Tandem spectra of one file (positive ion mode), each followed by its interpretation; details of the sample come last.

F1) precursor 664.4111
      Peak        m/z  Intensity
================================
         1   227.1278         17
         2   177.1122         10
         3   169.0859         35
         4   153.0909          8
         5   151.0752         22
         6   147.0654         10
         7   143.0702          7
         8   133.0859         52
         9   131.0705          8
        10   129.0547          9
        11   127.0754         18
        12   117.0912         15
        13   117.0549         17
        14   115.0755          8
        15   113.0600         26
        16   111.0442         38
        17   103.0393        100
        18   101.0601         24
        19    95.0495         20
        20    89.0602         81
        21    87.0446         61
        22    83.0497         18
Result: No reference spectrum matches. Candidate ion formulas, none certain: C29H62NO15+, score 0.36. Small ions: 133.0859 C6H13O3+, 111.0442 C6H7O2+, 103.0393 C4H7O3+, 89.0602 C4H9O2+, 87.0446 C4H7O2+. Often a marker: 133.0859 (polyethylene glycol unit), 89.0602 (polyethylene glycol unit); isomers are possible. Eluted at 346 s.

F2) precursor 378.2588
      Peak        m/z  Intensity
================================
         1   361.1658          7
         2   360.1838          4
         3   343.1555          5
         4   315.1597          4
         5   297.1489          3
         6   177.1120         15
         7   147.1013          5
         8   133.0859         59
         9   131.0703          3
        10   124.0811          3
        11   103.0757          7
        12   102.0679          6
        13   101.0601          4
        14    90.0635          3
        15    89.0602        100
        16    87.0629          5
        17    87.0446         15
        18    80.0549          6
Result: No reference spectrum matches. No formula scored well. Small ions: 133.0859 C6H13O3+, 103.0757 C5H11O2+, 89.0602 C4H9O2+, 87.0446 C4H7O2+. Often a marker: 133.0859 (polyethylene glycol unit), 89.0602 (polyethylene glycol unit); isomers are possible. Eluted at 348 s.

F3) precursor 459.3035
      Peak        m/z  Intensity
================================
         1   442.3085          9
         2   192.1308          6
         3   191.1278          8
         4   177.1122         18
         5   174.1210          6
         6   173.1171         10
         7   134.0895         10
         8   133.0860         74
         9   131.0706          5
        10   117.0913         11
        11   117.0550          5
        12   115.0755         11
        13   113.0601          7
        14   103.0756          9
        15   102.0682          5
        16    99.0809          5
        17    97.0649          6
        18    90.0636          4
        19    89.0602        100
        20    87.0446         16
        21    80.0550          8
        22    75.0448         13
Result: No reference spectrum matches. No formula scored well. Small ions: 133.0860 C6H13O3+, 117.0913 C6H13O2+, 115.0755 C6H11O2+, 89.0602 C4H9O2+, 87.0446 C4H7O2+. Often a marker: 133.0860 (polyethylene glycol unit), 89.0602 (polyethylene glycol unit); isomers are possible. Eluted at 352 s.

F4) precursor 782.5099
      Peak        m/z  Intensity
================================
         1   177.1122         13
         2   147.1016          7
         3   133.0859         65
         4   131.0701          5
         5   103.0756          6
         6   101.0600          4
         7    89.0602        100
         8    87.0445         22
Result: Tentative composition C35H76NO17+. Eluted at 355 s.

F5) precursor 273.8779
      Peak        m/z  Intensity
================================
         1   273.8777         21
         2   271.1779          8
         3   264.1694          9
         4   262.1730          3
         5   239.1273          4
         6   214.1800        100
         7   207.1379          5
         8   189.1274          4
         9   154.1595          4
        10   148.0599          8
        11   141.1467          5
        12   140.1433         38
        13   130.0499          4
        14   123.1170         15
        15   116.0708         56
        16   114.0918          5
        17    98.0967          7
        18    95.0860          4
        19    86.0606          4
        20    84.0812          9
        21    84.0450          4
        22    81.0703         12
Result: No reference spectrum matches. No formula scored well. Eluted at 359 s.

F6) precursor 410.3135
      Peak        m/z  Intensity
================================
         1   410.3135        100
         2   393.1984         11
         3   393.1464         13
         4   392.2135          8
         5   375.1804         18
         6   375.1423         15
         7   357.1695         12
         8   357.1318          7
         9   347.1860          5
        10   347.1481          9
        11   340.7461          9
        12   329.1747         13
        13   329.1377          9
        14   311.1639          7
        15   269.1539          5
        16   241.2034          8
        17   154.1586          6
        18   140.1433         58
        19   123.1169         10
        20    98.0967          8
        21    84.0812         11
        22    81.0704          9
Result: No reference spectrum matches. No formula scored well. Small ions: 140.1433 C9H18N+, 123.1169 C9H15+, 98.0967 C6H12N+, 84.0812 C5H10N+, 81.0704 C6H9+. Often a marker: 84.0812 (lysine or pipecolate immonium); isomers are possible. Eluted at 363 s.

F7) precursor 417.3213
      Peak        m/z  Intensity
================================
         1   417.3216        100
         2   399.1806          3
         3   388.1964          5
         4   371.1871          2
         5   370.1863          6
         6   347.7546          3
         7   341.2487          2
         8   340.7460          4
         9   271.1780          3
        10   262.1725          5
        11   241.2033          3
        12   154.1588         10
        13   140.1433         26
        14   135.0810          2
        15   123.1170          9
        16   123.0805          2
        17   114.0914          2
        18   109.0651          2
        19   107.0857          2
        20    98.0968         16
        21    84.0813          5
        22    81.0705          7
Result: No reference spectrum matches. No formula scored well. Small ions: 140.1433 C9H18N+, 123.1170 C9H15+, 98.0968 C6H12N+, 84.0813 C5H10N+, 81.0705 C6H9+. Often a marker: 84.0813 (lysine or pipecolate immonium); isomers are possible. Eluted at 367 s.

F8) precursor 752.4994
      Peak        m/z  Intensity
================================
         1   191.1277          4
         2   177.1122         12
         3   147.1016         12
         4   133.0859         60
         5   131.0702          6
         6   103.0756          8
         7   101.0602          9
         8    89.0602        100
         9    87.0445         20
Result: Ion C34H74NO16+, likely [M+NH4]+ of C34H70O16; structure open. Eluted at 370 s.

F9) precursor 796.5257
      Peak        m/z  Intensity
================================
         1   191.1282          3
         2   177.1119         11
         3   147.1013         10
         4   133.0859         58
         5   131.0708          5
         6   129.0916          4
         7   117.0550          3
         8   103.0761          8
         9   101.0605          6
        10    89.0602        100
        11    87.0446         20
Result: Ion C36H78NO17+, likely [M+NH4]+ of C36H74O17; structure open. Eluted at 375 s.

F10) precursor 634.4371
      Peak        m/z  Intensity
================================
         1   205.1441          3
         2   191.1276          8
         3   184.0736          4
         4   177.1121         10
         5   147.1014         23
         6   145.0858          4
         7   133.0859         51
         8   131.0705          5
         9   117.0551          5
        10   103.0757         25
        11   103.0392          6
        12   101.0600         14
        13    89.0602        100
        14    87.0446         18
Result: Ion C29H64NO13+, likely [M+NH4]+ of C29H60O13; structure open. Eluted at 375 s.
Chance of each structure for C29H60O13 [M+NH4]+: CCCCOCCOCCOCCOCCOCCOCCOCCOCCOCCOCCOCCOCCOC (13%); something else (87%)

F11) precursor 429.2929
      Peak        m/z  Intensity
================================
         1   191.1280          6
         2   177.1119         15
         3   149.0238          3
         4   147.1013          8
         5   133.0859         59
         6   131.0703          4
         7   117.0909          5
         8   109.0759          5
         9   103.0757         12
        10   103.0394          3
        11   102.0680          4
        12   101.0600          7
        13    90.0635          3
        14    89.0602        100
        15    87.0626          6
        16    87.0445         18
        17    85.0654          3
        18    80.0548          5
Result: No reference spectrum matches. No formula scored well. Small ions: 133.0859 C6H13O3+, 103.0757 C5H11O2+, 101.0600 C5H9O2+, 89.0602 C4H9O2+, 87.0445 C4H7O2+. Often a marker: 133.0859 (polyethylene glycol unit), 89.0602 (polyethylene glycol unit); isomers are possible. Eluted at 377 s.

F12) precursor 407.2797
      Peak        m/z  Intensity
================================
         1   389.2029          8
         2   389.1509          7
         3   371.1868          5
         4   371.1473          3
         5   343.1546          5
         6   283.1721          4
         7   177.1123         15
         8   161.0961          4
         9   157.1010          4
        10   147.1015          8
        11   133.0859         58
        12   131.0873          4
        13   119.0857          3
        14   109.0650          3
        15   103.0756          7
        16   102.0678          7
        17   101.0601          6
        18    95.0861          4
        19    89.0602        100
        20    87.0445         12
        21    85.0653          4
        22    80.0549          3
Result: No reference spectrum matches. Candidate ion formulas, none certain: C24H39O5+, score 0.57. Small ions: 147.1015 C7H15O3+, 133.0859 C6H13O3+, 103.0756 C5H11O2+, 89.0602 C4H9O2+, 87.0445 C4H7O2+. Often a marker: 133.0859 (polyethylene glycol unit), 89.0602 (polyethylene glycol unit); isomers are possible. Eluted at 378 s.

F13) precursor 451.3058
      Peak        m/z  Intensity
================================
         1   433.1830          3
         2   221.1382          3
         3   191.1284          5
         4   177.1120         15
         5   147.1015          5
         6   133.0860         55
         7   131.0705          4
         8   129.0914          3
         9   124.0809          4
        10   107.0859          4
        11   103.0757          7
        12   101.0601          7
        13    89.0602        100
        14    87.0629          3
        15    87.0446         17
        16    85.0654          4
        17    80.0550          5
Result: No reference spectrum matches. Candidate ion formulas, none certain: C26H43O6+, score 0.57. Small ions: 133.0860 C6H13O3+, 103.0757 C5H11O2+, 101.0601 C5H9O2+, 89.0602 C4H9O2+, 87.0446 C4H7O2+. Often a marker: 133.0860 (polyethylene glycol unit), 89.0602 (polyethylene glycol unit); isomers are possible. Eluted at 383 s.

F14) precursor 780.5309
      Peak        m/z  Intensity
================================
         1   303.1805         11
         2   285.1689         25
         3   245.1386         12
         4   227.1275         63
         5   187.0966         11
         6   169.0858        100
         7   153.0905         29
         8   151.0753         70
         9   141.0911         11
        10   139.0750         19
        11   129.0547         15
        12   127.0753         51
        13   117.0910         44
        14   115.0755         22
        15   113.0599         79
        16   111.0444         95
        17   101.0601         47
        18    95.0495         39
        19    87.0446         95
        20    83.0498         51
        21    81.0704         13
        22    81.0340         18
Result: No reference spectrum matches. No formula scored well. Small ions: 127.0753 C7H11O2+, 113.0599 C6H9O2+, 111.0444 C6H7O2+, 87.0446 C4H7O2+, 83.0498 C5H7O+. Eluted at 385 s.

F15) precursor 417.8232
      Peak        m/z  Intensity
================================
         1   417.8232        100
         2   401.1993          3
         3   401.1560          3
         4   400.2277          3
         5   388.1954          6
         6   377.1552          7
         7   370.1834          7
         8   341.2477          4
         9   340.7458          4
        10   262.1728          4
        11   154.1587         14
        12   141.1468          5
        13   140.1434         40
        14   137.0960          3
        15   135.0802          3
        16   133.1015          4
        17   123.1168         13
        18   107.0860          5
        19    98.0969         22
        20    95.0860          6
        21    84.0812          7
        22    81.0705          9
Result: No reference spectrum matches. No formula scored well. Small ions: 140.1434 C9H18N+, 123.1168 C9H15+, 98.0969 C6H12N+, 84.0812 C5H10N+, 81.0705 C6H9+. Often a marker: 84.0812 (lysine or pipecolate immonium); isomers are possible. Eluted at 403 s.

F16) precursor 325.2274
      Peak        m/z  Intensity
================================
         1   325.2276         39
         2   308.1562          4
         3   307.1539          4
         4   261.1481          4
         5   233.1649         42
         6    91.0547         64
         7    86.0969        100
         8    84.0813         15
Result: Likely Denatonium, CC[N+](CC)(CC(=O)Nc1c(C)cccc1C)Cc1ccccc1 (C21H29N2O, [M]+). Eluted at 403 s.
Chance of each structure for C21H29N2O [M]+: Denatonium, CC[N+](CC)(CC(=O)Nc1c(C)cccc1C)Cc1ccccc1 (88%); something else (12%)

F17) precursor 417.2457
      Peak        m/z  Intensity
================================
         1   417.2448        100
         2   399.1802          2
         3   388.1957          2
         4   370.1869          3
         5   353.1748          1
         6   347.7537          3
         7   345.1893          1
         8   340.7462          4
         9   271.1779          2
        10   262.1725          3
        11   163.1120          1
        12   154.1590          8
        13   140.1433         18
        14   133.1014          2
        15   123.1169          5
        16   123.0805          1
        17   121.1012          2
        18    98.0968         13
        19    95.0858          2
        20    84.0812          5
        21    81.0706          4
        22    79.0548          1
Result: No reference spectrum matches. No formula scored well. Small ions: 154.1590 C10H20N+, 140.1433 C9H18N+, 123.1169 C9H15+, 98.0968 C6H12N+, 84.0812 C5H10N+. Often a marker: 84.0812 (lysine or pipecolate immonium); isomers are possible. Eluted at 405 s.

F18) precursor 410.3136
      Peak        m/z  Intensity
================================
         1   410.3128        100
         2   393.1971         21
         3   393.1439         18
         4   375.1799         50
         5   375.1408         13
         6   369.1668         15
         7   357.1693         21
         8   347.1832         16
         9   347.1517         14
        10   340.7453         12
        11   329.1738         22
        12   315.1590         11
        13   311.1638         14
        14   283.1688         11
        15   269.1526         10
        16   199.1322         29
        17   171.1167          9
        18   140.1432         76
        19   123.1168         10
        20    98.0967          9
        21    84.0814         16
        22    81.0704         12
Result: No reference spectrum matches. No formula scored well. Small ions: 140.1432 C9H18N+, 123.1168 C9H15+, 98.0967 C6H12N+, 84.0814 C5H10N+, 81.0704 C6H9+. Often a marker: 84.0814 (lysine or pipecolate immonium); isomers are possible. Eluted at 408 s.

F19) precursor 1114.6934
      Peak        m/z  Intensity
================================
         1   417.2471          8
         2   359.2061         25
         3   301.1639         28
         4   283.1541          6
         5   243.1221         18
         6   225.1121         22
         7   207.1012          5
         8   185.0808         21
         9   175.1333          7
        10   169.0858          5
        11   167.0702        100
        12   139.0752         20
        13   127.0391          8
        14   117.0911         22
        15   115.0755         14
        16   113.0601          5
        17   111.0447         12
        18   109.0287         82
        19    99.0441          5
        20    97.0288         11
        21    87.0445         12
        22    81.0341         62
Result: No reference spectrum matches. No formula scored well. Small ions: 117.0911 C6H13O2+, 115.0755 C6H11O2+, 109.0287 C6H5O2+, 87.0445 C4H7O2+, 81.0341 C5H5O+. Eluted at 424 s.

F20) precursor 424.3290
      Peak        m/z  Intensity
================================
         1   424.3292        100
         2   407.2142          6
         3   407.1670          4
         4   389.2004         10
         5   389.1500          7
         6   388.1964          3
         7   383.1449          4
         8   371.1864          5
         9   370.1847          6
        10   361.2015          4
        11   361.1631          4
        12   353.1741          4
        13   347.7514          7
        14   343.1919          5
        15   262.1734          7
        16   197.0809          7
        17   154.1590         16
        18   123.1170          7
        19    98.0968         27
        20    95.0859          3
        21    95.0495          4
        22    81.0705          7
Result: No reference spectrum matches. No formula scored well. Small ions: 154.1590 C10H20N+, 123.1170 C9H15+, 98.0968 C6H12N+, 95.0495 C6H7O+, 81.0705 C6H9+. Eluted at 425 s.

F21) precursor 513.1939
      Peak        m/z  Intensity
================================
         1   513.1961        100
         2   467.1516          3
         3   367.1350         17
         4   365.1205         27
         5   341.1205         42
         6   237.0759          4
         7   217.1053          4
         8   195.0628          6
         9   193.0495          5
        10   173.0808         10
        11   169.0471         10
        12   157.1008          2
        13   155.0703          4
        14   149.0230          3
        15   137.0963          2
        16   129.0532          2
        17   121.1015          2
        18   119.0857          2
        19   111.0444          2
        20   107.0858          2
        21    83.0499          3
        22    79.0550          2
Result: Tentative composition C22H34NaO12+. Eluted at 433 s.

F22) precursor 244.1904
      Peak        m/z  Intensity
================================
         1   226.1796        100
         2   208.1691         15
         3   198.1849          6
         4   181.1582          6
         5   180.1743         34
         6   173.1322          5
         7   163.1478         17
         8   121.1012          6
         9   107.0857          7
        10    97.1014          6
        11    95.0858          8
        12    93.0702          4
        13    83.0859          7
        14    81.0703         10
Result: Ion C13H26NO3+, likely [M+H]+ of C13H25NO3; structure open. Eluted at 440 s.

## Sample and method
Source given for the study: environmental samples
MS platform: Q Exactive
Preparation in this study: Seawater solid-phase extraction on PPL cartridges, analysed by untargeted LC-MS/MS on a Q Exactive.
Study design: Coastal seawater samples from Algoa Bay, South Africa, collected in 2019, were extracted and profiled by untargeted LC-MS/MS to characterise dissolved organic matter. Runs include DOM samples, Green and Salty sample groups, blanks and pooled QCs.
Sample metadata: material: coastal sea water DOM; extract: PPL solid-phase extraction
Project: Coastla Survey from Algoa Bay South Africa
